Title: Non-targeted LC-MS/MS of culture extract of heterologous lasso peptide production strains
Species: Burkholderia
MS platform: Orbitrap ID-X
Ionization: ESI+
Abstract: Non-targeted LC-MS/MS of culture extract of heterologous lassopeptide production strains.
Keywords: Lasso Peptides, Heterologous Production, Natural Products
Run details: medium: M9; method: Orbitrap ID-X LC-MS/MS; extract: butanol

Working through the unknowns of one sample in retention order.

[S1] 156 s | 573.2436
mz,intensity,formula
217.1342,999,C13H17N2O+
120.0808,676,C8H10N+
428.2161,619,
331.1624,593,
245.1294,476,
226.1196,339,
323.1720,118,
216.0993,115,C11H15NNaO2+
314.1376,106,
217.0823,104,
98.0602,90,C5H8NO+
217.1572,88,
195.1141,70,
234.1071,61,
198.1236,56,C9H16N3O2+
126.0549,56,C6H8NO2+
What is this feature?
Tentatively Cyclo(S-Phe-S-Gln), NC(=O)CCC1NC(=O)C(Cc2ccccc2)NC1=O or a related isomer (C14H17N3O3, [2M+Na]+). This ion alone may not settle the call. Estimated probability 0.59.

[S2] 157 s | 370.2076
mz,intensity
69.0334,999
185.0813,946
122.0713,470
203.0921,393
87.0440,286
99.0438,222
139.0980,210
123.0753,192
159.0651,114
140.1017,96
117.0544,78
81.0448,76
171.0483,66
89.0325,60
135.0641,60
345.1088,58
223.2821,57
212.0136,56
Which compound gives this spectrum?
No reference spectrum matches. Formula: undetermined. Fragments with one fitting formula: 122.0713 C6H8N3+, 117.0544 C5H9O3+, 99.0438 C5H7O2+, 87.0440 C4H7O2+, 81.0448 C4H5N2+, 69.0334 C4H5O+.

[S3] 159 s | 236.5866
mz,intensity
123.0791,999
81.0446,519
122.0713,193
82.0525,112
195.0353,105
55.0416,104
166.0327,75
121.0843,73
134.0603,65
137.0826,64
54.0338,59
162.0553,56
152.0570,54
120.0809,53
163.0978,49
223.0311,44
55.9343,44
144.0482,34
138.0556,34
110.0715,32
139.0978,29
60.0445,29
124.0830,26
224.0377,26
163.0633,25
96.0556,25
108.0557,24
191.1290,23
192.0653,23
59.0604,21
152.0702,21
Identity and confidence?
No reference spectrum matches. Formula: undetermined.

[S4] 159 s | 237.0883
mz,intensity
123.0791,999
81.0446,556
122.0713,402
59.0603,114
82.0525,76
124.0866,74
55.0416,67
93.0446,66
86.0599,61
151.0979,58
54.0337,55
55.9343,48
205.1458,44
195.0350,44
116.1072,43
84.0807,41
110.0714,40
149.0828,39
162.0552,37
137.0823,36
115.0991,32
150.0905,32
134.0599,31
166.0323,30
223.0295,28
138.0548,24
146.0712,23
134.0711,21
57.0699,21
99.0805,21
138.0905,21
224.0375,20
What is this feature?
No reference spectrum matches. Formula: undetermined. Fragments with one fitting formula: 151.0979 C7H11N4+, 124.0866 C6H10N3+, 122.0713 C6H8N3+, 93.0446 C5H5N2+, 86.0599 C4H8NO+, 81.0446 C4H5N2+, 59.0603 C2H7N2+, 54.0337 C3H4N+.

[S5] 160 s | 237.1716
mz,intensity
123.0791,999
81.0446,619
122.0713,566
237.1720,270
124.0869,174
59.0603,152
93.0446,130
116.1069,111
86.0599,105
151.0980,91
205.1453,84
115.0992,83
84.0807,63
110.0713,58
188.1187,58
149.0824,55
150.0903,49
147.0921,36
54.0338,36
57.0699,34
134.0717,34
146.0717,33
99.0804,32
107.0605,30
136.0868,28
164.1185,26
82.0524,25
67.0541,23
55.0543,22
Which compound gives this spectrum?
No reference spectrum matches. Formula candidates: C12H21N4O+, score 0.65. Assuming C12H21N4O+: fragment formulas: 205.1453 C11H17N4+, 188.1187 C11H14N3+, 151.0980 C7H11N4+, 149.0824 C7H9N4+, 124.0869 C6H10N3+, 122.0713 C6H8N3+, 116.1069 C6H14NO+, 110.0713 C5H8N3+, 93.0446 C5H5N2+, 86.0599 C4H8NO+, 84.0807 C5H10N+, 81.0446 C4H5N2+, 59.0603 C2H7N2+.

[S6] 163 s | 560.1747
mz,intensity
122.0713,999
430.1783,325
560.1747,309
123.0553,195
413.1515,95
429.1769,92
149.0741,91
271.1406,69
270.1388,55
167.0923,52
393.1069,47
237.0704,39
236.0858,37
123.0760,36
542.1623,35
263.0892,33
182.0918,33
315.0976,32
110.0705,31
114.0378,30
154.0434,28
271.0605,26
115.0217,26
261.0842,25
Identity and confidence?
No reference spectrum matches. Formula: undetermined. Fragments with one fitting formula: 123.0553 C6H7N2O+, 122.0713 C6H8N3+.

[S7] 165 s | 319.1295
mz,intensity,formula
211.0872,999,C13H11N2O+
180.1022,656,C10H14NO2+
168.1023,452,C9H14NO2+
319.1340,257,
132.0808,245,C9H10N+
152.0704,212,C8H10NO2+
182.0842,160,C12H10N2+•
301.1188,123,C16H17N2O4+ loss of H2O
261.1301,115,
241.0981,111,C14H13N2O2+ loss of C2H6O3
85.0396,93,C3H5N2O+
247.0851,93,
187.0872,91,C11H11N2O+
195.0921,73,C13H11N2+
209.0725,72,
223.0885,72,
154.0865,69,C8H12NO2+
122.0714,68,
159.0924,68,C10H11N2+
134.0605,67,C8H8NO+
150.0924,67,
130.0646,58,C9H8N+
199.0875,57,C12H11N2O+
107.0492,53,C7H7O+
80.9666,52,
69.0648,50,
216.1137,47,
67.9480,47,
Best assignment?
Best ion formula, uncertain: C16H19N2O5+. Estimated probability 0.65.

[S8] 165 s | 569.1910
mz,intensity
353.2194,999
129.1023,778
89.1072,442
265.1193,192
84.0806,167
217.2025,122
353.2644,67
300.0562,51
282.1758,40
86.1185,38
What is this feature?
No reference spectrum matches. Formula: undetermined. Fragments with one fitting formula: 129.1023 C6H13N2O+, 89.1072 C4H13N2+, 84.0806 C5H10N+. Commonly read as 84.0806 (lysine or pipecolate immonium), though other structures fit.

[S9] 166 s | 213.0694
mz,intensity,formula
86.0963,999,
70.0650,756,C4H8N+
72.0807,358,C4H10N+
88.0214,258,C3H6NS+
69.0697,192,C5H9+
55.0542,120,C4H7+
97.0647,88,C6H9O+
81.0697,76,C6H9+
213.0730,69,
98.0600,51,C5H8NO+
95.0856,50,C7H11+
67.0540,50,C5H7+
79.0541,40,C6H7+
93.0698,39,
111.0442,37,
69.0334,35,
143.0335,29,
116.0705,27,
57.0698,24,
55.0178,24,
107.0855,23,
195.1385,21,
Identity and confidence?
Best ion formula, uncertain: C9H13N2O2S+. This spectrum alone may not be enough to confirm it. Estimated probability 0.84.
Ranked candidates: 0.32 5-thia-1,7-diazatricyclo[7.3.0.03,7]dodecane-2,8-dione, O=C1C2CSCN2C(=O)C2CCCN12 as [M+H]+; 0.03 C=CCC1N=C(O)C2CSCN2C1=O as [M+H]+ (in silico); 0.03 O=C(O)C1CCCN1C(=O)C1CSCN1 as [M+H-H2O]+; 0.62 none of these

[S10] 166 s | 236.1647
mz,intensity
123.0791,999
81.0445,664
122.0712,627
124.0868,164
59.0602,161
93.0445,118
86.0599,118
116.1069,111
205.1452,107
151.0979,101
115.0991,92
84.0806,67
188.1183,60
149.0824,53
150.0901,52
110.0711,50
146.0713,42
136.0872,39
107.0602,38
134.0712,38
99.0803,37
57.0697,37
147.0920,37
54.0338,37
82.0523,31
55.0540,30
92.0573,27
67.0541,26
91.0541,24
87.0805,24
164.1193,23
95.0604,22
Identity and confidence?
Ion formula C14H22NO2+; adduct and structure open. This scan alone may not settle the call.

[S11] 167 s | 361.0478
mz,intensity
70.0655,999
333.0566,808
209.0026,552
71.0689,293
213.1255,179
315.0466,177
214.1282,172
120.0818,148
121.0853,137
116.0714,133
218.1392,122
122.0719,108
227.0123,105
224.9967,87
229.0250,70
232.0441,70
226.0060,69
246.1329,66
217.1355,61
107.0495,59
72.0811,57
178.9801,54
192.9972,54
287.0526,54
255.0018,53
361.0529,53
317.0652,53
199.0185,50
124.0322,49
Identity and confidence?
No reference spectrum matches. Formula: undetermined. Fragments with one fitting formula: 121.0853 C5H13O3+, 107.0495 C7H7O+, 72.0811 C4H10N+, 70.0655 C4H8N+. Commonly read as 70.0655 (proline immonium), though other structures fit.

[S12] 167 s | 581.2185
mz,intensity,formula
581.2219,999,C23H38N6NaO6S2+ (precursor)
171.0564,644,C5H12N2NaOS+
301.1205,640,
332.0850,479,
460.1569,421,
139.0843,273,C5H12N2NaO+
267.1329,216,
170.0489,134,
203.0287,96,
563.2078,76,C23H36N6NaO5S2+ loss of H2O
202.0215,55,
333.0906,52,
122.0718,51,C6H8N3+
124.0604,50,C3H10NO4+
299.1059,46,
106.0903,43,
182.8959,40,
What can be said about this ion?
Ion C23H38N6NaO6S2+, likely [M+Na]+ of C23H38N6O6S2; structure open. This ion alone may not settle the call. Estimated probability 0.77.

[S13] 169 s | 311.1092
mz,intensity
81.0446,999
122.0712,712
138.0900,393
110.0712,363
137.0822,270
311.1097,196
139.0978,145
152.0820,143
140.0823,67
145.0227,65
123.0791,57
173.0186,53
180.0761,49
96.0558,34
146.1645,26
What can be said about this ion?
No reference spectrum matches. Formula: undetermined. Fragments with one fitting formula: 139.0978 C6H11N4+, 137.0822 C6H9N4+, 122.0712 C6H8N3+, 110.0712 C5H8N3+, 81.0446 C4H5N2+. Commonly read as 110.0712 (histidine immonium), though other structures fit.

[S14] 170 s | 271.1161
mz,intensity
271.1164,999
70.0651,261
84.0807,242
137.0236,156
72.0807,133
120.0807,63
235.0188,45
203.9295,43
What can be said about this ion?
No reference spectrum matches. Formula: undetermined. Fragments with one fitting formula: 120.0807 C8H10N+, 84.0807 C5H10N+, 72.0807 C4H10N+, 70.0651 C4H8N+. Commonly read as 120.0807 (phenylalanine immonium), 84.0807 (lysine or pipecolate immonium), 70.0651 (proline immonium), though other structures fit.

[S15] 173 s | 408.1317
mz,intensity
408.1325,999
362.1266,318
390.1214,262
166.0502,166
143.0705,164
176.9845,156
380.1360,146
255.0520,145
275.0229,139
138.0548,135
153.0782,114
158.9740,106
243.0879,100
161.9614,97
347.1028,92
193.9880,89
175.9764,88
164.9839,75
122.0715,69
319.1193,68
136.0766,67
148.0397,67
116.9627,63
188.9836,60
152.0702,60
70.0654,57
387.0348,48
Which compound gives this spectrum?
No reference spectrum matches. Formula: undetermined. Precursor loses H2O to 390.1214, CO to 380.1360, CH2O2 to 362.1266. Fragments with one fitting formula: 143.0705 C7H11O3+, 138.0548 C7H8NO2+, 70.0654 C4H8N+. Commonly read as 70.0654 (proline immonium), though other structures fit.

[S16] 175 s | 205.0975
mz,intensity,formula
120.0816,999,C8H10N+ loss of C3H3NO2
91.0548,190,C7H7+
132.0819,175,
103.0549,151,C8H7+
114.0433,96,
131.0498,86,C9H7O+ loss of C2H6N2O
94.0293,81,C5H4NO+
105.0703,48,C8H9+
97.9412,45,
58.9656,42,
Which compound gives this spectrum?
Best ion formula, uncertain: C11H13N2O2+. This spectrum alone may not be enough to confirm it. Estimated probability 0.79.
Ranked candidates for C11H12N2O2 [M+H]+: 0.30 O=C1CNC(=O)C(Cc2ccccc2)N1; 0.05 2-(aminomethyl)-4-benzyl-4H-1,3-oxazol-5-one, NCC1=NC(Cc2ccccc2)C(=O)O1; 0.03 NC1=NC(Cc2ccccc2)C(=O)OC1 (in silico); 0.62 none of these
